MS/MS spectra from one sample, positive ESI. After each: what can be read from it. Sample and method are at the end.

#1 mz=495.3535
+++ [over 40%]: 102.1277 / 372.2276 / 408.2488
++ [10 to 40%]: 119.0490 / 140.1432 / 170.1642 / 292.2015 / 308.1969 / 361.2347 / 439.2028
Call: Small ions: 170.1642 C9H20N3+, 140.1432 C9H18N+, 102.1277 C6H16N+. Retention 7.0 min.

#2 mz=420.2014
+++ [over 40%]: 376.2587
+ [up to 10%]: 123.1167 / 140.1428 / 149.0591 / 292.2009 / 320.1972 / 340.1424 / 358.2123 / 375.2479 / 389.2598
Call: Small ions: 140.1428 C9H18N+, 123.1167 C9H15+. Retention 7.1 min.

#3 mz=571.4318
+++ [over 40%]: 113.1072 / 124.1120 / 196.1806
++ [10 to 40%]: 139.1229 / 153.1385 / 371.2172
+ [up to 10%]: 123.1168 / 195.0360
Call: Small ions: 153.1385 C9H17N2+, 139.1229 C8H15N2+, 124.1120 C8H14N+, 113.1072 C6H13N2+. Tentative formulas, best first: C31H59N2O7+ (score 0.22, explains 97%). Retention 7.8 min.

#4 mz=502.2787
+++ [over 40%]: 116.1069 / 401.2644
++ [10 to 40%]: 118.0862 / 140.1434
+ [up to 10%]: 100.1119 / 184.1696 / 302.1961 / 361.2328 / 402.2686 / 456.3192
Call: Small ions: 140.1434 C9H18N+, 118.0862 C5H12NO2+, 100.1119 C6H14N+. Retention 7.3 min.

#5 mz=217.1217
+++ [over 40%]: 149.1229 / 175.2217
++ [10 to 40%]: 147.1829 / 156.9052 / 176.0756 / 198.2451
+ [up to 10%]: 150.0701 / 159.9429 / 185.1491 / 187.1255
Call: The ion is C14H17O2+. A better scan would help confirm this. Some main peaks are unassigned, so the spectrum may be mixed. Retention 8.8 min.

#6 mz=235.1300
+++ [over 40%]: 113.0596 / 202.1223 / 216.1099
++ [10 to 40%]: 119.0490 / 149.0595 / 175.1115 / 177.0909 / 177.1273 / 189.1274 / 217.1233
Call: Not annotated. Retention 7.0 min.

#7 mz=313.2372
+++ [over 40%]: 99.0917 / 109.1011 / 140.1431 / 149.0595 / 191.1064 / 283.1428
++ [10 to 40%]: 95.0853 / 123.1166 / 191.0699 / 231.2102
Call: Tentative composition C18H33O4+. This spectrum alone may not be enough to confirm it. Retention 8.8 min.

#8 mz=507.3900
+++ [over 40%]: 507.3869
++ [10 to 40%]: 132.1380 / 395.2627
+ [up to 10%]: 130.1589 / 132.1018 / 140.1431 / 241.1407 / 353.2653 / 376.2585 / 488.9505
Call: Small ions: 140.1431 C9H18N+, 132.1380 C7H18NO+, 130.1589 C8H20N+. Retention 8.6 min.

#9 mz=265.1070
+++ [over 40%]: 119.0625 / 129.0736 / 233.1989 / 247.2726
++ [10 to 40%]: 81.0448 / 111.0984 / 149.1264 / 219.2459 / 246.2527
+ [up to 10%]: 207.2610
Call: Tentative composition C14H17O5+. A better scan would help confirm this. Some main peaks are unassigned, so the spectrum may be mixed. Retention 7.1 min.

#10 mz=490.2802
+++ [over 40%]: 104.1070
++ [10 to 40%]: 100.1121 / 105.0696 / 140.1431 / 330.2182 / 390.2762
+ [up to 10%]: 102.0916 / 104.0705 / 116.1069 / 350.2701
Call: Small ions: 140.1431 C9H18N+, 105.0696 C8H9+, 104.1070 C5H14NO+, 104.0705 C4H10NO2+, 102.0916 C5H12NO+, 100.1121 C6H14N+. Retention 7.4 min.

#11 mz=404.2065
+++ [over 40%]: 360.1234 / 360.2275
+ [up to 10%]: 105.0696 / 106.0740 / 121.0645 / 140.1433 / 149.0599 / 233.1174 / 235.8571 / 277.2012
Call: Tentative composition C22H30NO6+. A better scan would help confirm this. Some main peaks are unassigned, so the spectrum may be mixed. Retention 7.0 min.

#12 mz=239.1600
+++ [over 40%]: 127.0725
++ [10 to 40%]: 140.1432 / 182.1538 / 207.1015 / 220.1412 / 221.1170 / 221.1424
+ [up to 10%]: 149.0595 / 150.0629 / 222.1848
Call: Not annotated. Retention 6.9 min.

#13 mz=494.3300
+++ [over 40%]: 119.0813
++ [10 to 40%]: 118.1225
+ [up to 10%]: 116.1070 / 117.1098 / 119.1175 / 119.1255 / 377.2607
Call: Small ions: 119.0813 C4H11N2O2+, 118.1225 C6H16NO+. Retention 8.1 min.

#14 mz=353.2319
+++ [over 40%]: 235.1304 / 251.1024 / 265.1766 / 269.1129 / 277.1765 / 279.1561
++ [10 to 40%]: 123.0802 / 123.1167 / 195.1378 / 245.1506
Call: Small ions: 123.1167 C9H15+. Retention 7.6 min.

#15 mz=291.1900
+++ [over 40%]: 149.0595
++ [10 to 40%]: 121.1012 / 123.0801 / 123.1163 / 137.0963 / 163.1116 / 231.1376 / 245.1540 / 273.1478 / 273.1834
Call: Small ions: 123.1163 C9H15+, 121.1012 C9H13+. Retention 8.1 min.

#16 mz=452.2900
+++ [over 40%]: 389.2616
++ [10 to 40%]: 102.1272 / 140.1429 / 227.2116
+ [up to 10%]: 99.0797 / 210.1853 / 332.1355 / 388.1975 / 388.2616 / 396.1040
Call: Tentative composition C27H38N3O3+. A better scan would help confirm this. Retention 7.0 min.

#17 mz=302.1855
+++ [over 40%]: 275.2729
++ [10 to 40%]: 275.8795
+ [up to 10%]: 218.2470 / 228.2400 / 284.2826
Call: The ion is C17H24N3O2+. A better scan would help confirm this. Some main peaks are unassigned, so the spectrum may be mixed. Retention 7.9 min.

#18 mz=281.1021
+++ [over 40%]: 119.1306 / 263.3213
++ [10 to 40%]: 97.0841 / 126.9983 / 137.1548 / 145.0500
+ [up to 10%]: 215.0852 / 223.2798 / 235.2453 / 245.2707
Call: The ion is C14H17O6+. A better scan would help confirm this. Some main peaks are unassigned, so the spectrum may be mixed. Retention 7.7 min.

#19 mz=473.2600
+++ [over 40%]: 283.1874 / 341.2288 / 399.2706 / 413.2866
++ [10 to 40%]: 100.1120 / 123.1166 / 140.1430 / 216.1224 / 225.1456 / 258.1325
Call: Small ions: 140.1430 C9H18N+, 123.1166 C9H15+, 100.1120 C6H14N+. Retention 7.5 min.

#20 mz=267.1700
+++ [over 40%]: 267.1704 [C14H23N2O3+ (precursor)]
++ [10 to 40%]: 119.0490 [C8H7O+ (loss of C6H16N2O2)] / 178.0860 [C10H12NO2+ (loss of C4H11NO)]
+ [up to 10%]: 113.0596 [C6H9O2+ (loss of C8H14N2O)] / 121.0645 [C8H9O+ (loss of C6H14N2O2)] / 123.1166 [C9H15+ (loss of C5H8N2O3)] / 137.0596 [C8H9O2+ (loss of C6H14N2O)] / 138.1274 [C9H16N+ (loss of C5H7NO3)] / 169.0857 [C9H13O3+ (loss of C5H10N2)] / 249.1843
Call: Likely formula C14H22N2O3 ([M+H]+, ion C14H23N2O3+). Retention 7.0 min.
Ranked candidates for C14H22N2O3 [M+H]+: CC1(C)CC(NC(=O)c2ccco2)CC(C)(C)N1O 0.22; CC1(C)CC(N2CC(=O)C=CC2=O)CC(C)(C)N1O 0.07; other 0.71

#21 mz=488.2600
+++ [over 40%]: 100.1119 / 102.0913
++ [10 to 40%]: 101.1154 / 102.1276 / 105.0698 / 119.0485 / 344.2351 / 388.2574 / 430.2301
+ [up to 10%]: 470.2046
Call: Small ions: 105.0698 C8H9+, 102.1276 C6H16N+, 100.1119 C6H14N+. Tentative formulas, best first: C25H39NNaO7+ (score 0.10, explains 67%). Retention 7.5 min.

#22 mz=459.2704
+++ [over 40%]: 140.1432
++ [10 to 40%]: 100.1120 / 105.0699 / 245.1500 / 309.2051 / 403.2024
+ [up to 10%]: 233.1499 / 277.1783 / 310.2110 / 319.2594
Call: Small ions: 140.1432 C9H18N+, 105.0699 C8H9+, 100.1120 C6H14N+. Retention 7.5 min.

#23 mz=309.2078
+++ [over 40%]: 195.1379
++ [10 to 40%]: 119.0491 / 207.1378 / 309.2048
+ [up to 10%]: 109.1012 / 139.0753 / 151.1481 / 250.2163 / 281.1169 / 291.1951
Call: Small ions: 151.1481 C11H19+, 109.1012 C8H13+. Retention 8.9 min.

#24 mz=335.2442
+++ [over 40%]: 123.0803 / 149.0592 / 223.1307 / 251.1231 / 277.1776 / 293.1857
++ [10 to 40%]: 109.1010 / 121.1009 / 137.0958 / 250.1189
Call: Small ions: 121.1009 C9H13+, 109.1010 C8H13+. Retention 7.1 min.

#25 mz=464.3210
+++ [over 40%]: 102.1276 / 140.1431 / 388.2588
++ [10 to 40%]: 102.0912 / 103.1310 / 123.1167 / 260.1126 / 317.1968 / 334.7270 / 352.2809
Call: Small ions: 140.1431 C9H18N+, 123.1167 C9H15+, 102.1276 C6H16N+. Retention 7.6 min.

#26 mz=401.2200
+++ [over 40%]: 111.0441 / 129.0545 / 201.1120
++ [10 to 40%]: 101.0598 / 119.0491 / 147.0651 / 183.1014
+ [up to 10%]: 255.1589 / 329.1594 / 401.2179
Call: Possibly a dimer of the ion at 201.1120. Small ions: 101.0598 C5H9O2+. Tentative formulas, best first: C18H33N4O4S+ (score 0.11, explains 92%). Retention 7.5 min.

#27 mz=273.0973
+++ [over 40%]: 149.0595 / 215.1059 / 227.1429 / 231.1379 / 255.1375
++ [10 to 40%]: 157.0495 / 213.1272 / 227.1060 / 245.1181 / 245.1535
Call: No confident match or formula. Retention 7.3 min.

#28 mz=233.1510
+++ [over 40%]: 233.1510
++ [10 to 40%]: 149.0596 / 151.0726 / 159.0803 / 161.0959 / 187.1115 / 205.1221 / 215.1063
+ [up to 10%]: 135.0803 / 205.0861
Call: No confident match or formula. Retention 6.8 min.

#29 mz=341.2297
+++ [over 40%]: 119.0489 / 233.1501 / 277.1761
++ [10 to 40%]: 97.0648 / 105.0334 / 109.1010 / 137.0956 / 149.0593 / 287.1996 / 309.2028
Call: Losses from the precursor: CH4O to 309.2028, 3 H2O to 287.1996. Small ions: 109.1010 C8H13+. Retention 7.6 min.

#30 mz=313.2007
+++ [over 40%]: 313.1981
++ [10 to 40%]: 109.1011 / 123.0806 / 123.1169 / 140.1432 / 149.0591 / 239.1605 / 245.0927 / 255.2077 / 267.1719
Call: Tentative composition C17H29O5+. Retention 7.3 min.

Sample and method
Source: Homo sapiens
Instrument: LTQ Orbitrap Velos
Preparation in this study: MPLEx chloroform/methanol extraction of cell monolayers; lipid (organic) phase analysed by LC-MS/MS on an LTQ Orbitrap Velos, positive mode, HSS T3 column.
Run details: material: primary human airway epithelial cells; time: 48 h; treatment: icMERS-CoV infection; method: lipidomics LC-MS/MS positive mode, HSS T3 column, LTQ Orbitrap Velos
Study: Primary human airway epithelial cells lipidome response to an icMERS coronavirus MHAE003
